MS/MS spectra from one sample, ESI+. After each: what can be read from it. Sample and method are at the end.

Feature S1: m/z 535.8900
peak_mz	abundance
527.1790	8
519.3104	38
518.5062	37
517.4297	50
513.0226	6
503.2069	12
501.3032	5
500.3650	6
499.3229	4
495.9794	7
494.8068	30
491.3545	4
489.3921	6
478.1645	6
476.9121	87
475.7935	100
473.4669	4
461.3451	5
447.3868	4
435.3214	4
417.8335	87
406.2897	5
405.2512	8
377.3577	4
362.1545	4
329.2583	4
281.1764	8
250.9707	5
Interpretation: Likely inorganic or metal-containing ion. This scan alone may not settle the call. (p = 0.78). Retention 11.1 min.

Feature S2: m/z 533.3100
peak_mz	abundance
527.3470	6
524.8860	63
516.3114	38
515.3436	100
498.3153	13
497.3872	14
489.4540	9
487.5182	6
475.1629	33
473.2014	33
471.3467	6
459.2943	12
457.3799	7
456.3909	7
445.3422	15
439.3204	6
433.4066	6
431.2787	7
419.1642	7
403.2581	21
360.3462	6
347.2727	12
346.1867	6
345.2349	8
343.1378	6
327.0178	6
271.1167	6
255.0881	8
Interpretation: Tentative composition C30H45O8+. This scan alone may not settle the call. Retention 17.7 min.

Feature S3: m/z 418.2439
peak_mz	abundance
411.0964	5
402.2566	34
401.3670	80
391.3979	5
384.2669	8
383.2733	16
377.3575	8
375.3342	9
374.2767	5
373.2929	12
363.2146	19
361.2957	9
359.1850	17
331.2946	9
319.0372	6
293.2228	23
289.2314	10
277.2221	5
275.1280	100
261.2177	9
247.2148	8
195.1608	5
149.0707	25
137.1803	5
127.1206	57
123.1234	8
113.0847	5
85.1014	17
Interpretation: Small ions: 149.0707 C8H9N2O+, 85.1014 C6H13+. Retention 14.9 min.

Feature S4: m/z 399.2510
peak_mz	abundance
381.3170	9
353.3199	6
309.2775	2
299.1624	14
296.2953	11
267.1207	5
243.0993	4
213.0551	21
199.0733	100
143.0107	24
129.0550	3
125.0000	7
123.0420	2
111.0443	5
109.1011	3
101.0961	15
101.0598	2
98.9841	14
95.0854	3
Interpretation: [M+H]+ of C18H39O7P; probably Tri(butoxyethyl)phosphate, CCCCOCCOP(=O)(OCCOCCCC)OCCOCCCC or a near isomer. (p = 0.87). Retention 27.5 min.
Fragment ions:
- 299.1624 = C12H28O6P+
- 199.0733 = C6H16O5P+
- 143.0107 = C2H8O5P+
- 125.0000 = C2H6O4P+
- 111.0443 = C6H7O2+
- 101.0961 = C6H13O+
- 98.9841 = H4O4P+
Candidates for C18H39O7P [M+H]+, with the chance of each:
- Tri(butoxyethyl)phosphate, CCCCOCCOP(=O)(OCCOCCCC)OCCOCCCC 41%
- none of these 59%

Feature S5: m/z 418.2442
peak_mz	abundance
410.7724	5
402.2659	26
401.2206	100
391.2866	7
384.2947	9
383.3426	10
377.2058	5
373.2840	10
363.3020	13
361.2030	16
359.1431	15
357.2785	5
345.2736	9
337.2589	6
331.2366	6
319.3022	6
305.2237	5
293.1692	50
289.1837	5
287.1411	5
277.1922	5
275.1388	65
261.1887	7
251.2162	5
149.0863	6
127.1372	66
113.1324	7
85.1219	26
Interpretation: Tentative composition C21H32N5O4+. Retention 13.0 min.

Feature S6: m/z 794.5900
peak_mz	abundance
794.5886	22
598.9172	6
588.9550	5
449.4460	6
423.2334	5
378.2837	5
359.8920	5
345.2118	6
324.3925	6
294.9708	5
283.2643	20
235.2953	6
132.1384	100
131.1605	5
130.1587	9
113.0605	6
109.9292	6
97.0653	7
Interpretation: Small ions: 132.1384 C7H18NO+, 130.1587 C8H20N+, 97.0653 C6H9O+. Retention 21.2 min.

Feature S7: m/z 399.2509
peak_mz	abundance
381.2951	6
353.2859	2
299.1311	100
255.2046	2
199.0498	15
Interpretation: The ion is C18H40O7P+. This scan alone may not settle the call. Some main peaks are unassigned, so the spectrum may be mixed. Retention 21.8 min.

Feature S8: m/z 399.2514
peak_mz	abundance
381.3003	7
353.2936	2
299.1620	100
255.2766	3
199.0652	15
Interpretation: [M+H]+ of C18H39O7P, probably Tri(butoxyethyl)phosphate, CCCCOCCOP(=O)(OCCOCCCC)OCCOCCCC. This scan alone may not settle the call. (p = 0.85). Retention 24.5 min.
Fragment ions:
- 299.1620 = C12H28O6P+ (*OP(=O)(OCCOCCCC)OCCOCCCC)
Candidates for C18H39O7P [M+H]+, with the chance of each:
- Tri(butoxyethyl)phosphate, CCCCOCCOP(=O)(OCCOCCCC)OCCOCCCC 85%
- none of these 15%

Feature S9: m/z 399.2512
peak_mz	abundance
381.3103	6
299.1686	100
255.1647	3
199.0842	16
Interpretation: The ion is C18H40O7P+. This scan alone may not settle the call. Some main peaks are unassigned, so the spectrum may be mixed. Retention 17.4 min.

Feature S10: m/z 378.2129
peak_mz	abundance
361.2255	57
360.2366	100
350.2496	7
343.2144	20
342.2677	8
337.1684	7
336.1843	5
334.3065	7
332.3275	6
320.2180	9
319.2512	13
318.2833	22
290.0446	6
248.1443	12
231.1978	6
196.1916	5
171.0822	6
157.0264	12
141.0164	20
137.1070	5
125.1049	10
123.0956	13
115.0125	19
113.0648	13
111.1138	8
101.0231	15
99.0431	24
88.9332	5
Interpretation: Small ions: 137.1070 C8H13N2+, 101.0231 C4H5O3+. Retention 26.4 min.

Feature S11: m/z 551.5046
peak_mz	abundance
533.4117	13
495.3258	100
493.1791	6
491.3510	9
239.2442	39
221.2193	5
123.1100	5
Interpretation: The ion is C35H67O4+. This scan alone may not settle the call. Retention 23.3 min.

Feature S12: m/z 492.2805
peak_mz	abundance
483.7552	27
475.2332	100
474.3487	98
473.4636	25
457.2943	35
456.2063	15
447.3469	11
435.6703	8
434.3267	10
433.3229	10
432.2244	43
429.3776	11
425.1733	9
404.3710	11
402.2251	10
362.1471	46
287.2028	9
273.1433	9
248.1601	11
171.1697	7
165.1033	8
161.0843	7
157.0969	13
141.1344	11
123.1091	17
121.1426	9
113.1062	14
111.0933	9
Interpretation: Tentative composition C23H42NO10+. This scan alone may not settle the call. Retention 9.9 min.

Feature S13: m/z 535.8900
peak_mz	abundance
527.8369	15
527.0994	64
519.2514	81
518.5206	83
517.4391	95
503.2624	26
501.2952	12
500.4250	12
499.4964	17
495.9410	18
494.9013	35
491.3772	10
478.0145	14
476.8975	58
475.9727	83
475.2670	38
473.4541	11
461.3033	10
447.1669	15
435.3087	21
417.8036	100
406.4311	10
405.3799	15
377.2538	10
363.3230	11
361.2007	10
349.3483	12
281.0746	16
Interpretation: Likely inorganic or metal-containing ion. This scan alone may not settle the call. (p = 0.78). Retention 8.9 min.

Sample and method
Mass spectrometer: LTQ Velos ETD
Study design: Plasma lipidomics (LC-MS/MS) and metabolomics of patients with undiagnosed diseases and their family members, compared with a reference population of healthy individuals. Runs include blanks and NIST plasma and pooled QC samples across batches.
Run type: blank
Method: LC-MS/MS lipidomics, positive mode
Dataset: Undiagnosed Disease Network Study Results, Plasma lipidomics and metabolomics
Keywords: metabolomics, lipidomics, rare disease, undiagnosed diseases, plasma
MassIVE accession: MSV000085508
